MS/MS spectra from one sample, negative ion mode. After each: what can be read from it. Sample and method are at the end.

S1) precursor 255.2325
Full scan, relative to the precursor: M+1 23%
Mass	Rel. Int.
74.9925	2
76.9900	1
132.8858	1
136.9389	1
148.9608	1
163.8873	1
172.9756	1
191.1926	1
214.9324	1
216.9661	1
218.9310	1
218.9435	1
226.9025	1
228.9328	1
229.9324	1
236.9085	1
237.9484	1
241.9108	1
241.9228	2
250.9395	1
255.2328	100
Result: Best ion formula, uncertain: C16H31O2-. Retention 1028 s. Energy setting: 35.

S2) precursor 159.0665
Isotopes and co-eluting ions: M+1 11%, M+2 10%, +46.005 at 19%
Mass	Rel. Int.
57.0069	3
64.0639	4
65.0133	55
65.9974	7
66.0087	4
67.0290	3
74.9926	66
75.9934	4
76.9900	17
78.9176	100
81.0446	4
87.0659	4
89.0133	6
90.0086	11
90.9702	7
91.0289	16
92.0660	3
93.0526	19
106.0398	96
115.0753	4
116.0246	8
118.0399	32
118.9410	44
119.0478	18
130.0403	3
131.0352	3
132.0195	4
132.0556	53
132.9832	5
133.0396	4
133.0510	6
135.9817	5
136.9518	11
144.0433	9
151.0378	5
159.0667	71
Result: Mass differences fit HCN to 132.0556. Small ions: 133.0510 C5H9O4-. Retention 1030 s. Energy setting: 35.

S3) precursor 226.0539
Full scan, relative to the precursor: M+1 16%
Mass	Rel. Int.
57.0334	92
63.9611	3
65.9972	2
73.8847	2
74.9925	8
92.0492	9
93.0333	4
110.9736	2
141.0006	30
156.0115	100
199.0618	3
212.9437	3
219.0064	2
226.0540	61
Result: Best ion formula, uncertain: C10H12NO3S-. This spectrum alone may not be enough to confirm it. Retention 1031 s. Energy setting: 35.

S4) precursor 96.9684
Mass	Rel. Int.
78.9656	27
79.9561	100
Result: Reads as inorganic or metal-containing ion. This scan alone may not settle the call. Estimated probability 0.78. The spectrum may be mixed. Retention 1033 s. Energy setting: 35.

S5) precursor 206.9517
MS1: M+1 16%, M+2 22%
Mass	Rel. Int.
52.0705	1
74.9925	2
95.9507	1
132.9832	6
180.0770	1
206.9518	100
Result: Reads as inorganic or metal-containing ion. This scan alone may not settle the call. Estimated probability 0.78. Retention 1035 s. Energy setting: 35.

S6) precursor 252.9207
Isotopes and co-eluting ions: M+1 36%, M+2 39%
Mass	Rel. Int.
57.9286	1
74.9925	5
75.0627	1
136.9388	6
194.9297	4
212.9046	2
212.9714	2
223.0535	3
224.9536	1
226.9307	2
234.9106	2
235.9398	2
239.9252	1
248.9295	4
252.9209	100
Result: Reads as inorganic or metal-containing ion. Estimated probability 0.80. Retention 1036 s. Energy setting: 35.

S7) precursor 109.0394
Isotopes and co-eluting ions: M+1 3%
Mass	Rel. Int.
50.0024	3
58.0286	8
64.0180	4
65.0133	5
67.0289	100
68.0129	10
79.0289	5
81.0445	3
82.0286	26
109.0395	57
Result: Mass differences fit HCN to 82.0286, C2H2O to 67.0289. Retention 1037 s. Energy setting: 35.

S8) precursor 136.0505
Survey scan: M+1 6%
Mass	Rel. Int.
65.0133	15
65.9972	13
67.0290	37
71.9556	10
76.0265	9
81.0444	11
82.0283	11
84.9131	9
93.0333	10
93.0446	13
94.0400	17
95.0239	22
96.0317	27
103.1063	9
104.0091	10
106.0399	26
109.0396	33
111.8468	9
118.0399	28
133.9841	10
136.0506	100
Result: Mass differences fit H2O to 118.0399, HCN to 109.0396, CH2O to 106.0399, C2H2O to 94.0400. Retention 1039 s. Energy setting: 35.

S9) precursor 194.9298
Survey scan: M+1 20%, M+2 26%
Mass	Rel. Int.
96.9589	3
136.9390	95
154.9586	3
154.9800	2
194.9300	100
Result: Reads as inorganic or metal-containing ion. Estimated probability 0.80. Retention 1040 s. Energy setting: 35.

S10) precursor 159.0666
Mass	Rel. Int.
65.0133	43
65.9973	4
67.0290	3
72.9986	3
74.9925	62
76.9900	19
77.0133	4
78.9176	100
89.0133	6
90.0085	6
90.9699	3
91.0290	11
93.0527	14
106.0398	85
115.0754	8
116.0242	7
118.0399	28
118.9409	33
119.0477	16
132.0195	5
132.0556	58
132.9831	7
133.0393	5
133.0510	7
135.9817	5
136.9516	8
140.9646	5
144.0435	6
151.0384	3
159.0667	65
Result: Mass differences fit HCN to 132.0556. Small ions: 133.0510 C5H9O4-. Retention 1040 s. Energy setting: 35.

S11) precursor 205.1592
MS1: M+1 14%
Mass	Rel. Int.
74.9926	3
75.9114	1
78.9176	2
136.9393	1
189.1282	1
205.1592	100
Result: Best ion formula, uncertain: C14H21O-. This scan alone may not settle the call. Retention 1041 s. Energy setting: 35.

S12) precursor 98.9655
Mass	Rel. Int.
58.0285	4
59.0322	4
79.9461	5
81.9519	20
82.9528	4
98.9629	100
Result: Reads as inorganic or metal-containing ion. Estimated probability 0.65. The spectrum may be mixed. Retention 1041 s. Energy setting: 35.

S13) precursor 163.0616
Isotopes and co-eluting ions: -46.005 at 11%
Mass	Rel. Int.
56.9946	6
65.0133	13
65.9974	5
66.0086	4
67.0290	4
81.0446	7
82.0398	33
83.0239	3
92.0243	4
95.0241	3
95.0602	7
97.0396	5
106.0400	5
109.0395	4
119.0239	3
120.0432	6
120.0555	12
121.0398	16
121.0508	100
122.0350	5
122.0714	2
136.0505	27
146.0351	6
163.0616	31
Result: Mass differences fit HCN to 136.0505, C2H2O to 121.0508, HNCO to 120.0555. Small ions: 121.0508 C4H9O4-. Retention 1043 s. Energy setting: 35.

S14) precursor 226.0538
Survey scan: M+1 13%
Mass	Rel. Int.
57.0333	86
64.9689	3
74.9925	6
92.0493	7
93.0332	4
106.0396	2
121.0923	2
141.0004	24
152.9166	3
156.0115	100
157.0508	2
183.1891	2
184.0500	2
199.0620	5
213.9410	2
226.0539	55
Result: Best ion formula, uncertain: C10H12NO3S-. This spectrum alone may not be enough to confirm it. Retention 1044 s. Energy setting: 35.

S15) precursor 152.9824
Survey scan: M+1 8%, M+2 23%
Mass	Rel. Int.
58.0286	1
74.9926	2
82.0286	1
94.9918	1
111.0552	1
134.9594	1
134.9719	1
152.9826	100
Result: Best ion formula, uncertain: C6HO5-. May be an in-source fragment. Retention 1045 s. Energy setting: 35.

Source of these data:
Mass spectrometer: Q Exactive
Time: 6 hours
Latitude and longitude as deposited: 48.15 N, 123.01 W
Dose: 90 nM
Method: HILIC negative mode DDA
Material: marine particulate matter on filter
Setting: Puget Sound seawater, 8 m depth, summer
Treatment: 13C7,15N-labelled homarine
Project: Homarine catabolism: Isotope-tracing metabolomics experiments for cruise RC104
